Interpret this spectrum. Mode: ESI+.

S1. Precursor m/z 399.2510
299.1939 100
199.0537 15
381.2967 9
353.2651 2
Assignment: The ion is C18H40O7P+. A better scan would help confirm this. Some main peaks are unassigned, so the spectrum may be mixed. Observed at 12.6 min.

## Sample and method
Source: Homo sapiens
MS platform: LTQ Velos ETD
This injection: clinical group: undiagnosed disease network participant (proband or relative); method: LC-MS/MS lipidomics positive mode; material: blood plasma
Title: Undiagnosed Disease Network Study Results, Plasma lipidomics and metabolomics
